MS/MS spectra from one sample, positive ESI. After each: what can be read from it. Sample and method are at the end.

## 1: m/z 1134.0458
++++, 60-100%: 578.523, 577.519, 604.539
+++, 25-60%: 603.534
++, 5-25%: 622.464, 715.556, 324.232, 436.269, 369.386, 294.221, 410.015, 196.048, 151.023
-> Tentative composition C71H138NO8+. The selected precursor is its M+1 isotope peak. Retention time: 14.6 min. CE 35.

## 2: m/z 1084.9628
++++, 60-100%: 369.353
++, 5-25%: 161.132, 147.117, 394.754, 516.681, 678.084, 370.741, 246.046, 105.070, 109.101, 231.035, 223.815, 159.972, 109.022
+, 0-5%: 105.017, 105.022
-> Low-mass fragments fit 161.132 C12H17+, 147.117 C11H15+, 109.101 C8H13+, 105.070 C8H9+. Formula: undetermined. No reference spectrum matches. Retention time: 14.1 min. CE 35.

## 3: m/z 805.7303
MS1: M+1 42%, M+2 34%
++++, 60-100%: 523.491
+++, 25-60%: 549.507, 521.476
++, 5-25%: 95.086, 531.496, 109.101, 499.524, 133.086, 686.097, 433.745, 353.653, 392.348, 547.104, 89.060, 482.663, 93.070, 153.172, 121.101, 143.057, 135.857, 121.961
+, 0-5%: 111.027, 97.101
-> Low-mass fragments fit 121.101 C9H13+, 109.101 C8H13+, 95.086 C7H11+, 93.070 C7H9+, 89.060 C4H9O2+. Formula: undetermined. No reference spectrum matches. Retention time: 14.2 min. CE 35.

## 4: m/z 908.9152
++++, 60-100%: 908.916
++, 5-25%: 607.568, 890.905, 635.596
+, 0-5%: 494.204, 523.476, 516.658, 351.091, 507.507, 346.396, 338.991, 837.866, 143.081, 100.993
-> Losses from the precursor: H2O to 890.905. Low-mass fragments fit 143.081 C6H11N2O2+. Formula: undetermined. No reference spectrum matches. The spectrum may be mixed. Retention time: 14.5 min. CE 35.

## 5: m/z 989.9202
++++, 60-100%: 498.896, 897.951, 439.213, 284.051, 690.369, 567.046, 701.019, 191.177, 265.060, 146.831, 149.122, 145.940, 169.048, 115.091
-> Tentative composition C62H121N2O6+. This ion alone may not settle the call. Some main peaks are unassigned, so the spectrum may be mixed. Retention time: 14.4 min. CE 35.

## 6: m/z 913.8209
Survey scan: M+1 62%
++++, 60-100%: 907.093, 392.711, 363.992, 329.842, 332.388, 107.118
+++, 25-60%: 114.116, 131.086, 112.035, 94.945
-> Tentative composition C59H109O6+. A better scan would help confirm this. Some main peaks are unassigned, so the spectrum may be mixed. Retention time: 14.3 min. CE 35.

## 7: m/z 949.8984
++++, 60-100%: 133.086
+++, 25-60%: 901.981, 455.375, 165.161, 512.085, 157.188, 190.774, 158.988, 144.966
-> Tentative composition C60H118NO6+. The selected precursor is its M+1 isotope peak. The spectrum may be mixed. Retention time: 14.1 min. CE 35.

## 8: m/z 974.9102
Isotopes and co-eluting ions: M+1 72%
++++, 60-100%: 675.630 [C44H83O4+]
+++, 25-60%: 774.784, 336.274 [C17H38NO5+], 642.148, 603.533 [C39H71O4+], 276.059, 237.141
++, 5-25%: 258.000, 220.183 [C15H24O+•], 191.916, 148.853, 174.024, 103.999
-> Tentative composition C62H120NO6+. Class: Glycerolipids. Retention time: 14.6 min. CE 35.

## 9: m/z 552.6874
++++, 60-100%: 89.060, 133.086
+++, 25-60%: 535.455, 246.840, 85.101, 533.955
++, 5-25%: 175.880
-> Low-mass fragments fit 89.060 C4H9O2+, 85.101 C6H13+. Possible markers: 89.060 (polyethylene glycol unit). Formula: undetermined. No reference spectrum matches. Retention time: 14.4 min. CE 35.

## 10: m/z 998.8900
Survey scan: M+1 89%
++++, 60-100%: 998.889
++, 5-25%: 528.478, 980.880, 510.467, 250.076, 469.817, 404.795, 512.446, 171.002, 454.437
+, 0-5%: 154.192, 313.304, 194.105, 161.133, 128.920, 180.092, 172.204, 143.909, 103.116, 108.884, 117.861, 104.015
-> Losses from the precursor: H2O to 980.880. Low-mass fragments fit 161.133 C12H17+. Formula: undetermined. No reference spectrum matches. Retention time: 14.5 min. CE 35.

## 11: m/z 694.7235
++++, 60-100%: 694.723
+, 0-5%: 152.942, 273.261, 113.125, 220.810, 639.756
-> Reads as inorganic or metal-containing ion. Retention time: 14.3 min. CE 35.

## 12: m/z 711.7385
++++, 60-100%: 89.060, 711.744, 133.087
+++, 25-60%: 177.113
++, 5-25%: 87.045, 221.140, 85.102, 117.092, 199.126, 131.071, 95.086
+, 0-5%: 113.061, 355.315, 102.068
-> Low-mass fragments fit 95.086 C7H11+, 89.060 C4H9O2+, 85.102 C6H13+. Possible markers: 89.060 (polyethylene glycol unit). Formula: undetermined. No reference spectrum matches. The spectrum may be mixed. Retention time: 14.2 min. CE 35.

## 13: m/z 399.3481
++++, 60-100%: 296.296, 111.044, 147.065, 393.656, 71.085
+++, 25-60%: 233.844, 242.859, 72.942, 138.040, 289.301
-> Tentative composition C24H47O4+. A better scan would help confirm this. Retention time: 14.2 min. CE 35.

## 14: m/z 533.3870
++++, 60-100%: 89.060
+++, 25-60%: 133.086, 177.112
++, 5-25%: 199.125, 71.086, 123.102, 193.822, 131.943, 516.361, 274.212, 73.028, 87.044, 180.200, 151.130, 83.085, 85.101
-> Low-mass fragments fit 89.060 C4H9O2+, 87.044 C4H7O2+, 85.101 C6H13+, 83.085 C6H11+, 73.028 C3H5O2+, 71.086 C5H11+. Possible markers: 89.060 (polyethylene glycol unit). Formula: undetermined. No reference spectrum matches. Retention time: 14.2 min. CE 35.

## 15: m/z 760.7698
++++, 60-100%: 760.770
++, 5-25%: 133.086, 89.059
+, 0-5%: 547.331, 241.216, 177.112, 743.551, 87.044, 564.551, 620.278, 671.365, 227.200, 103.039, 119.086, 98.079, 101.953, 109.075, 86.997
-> Low-mass fragments fit 119.086 C9H11+, 103.039 C4H7O3+, 89.059 C4H9O2+, 87.044 C4H7O2+. Possible markers: 89.059 (polyethylene glycol unit). Formula: undetermined. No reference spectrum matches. The spectrum may be mixed. Retention time: 14.5 min. CE 35.

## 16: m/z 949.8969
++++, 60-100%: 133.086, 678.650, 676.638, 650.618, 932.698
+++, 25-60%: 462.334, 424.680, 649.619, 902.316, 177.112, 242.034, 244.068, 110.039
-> Tentative composition C60H118NO6+. The spectrum may be mixed. Retention time: 14.5 min. CE 35.

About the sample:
Sample origin: Homo sapiens
Mass spectrometer: Obitrap ID-X Tribrid
Study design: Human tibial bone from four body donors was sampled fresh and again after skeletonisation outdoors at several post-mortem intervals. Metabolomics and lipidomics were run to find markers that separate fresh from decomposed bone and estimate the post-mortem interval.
Material: tibial bone
Time: 834 days post-mortem
Method: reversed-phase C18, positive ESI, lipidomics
Decomposition stage: Skeletonised
Clinical group: deceased body donor
Study: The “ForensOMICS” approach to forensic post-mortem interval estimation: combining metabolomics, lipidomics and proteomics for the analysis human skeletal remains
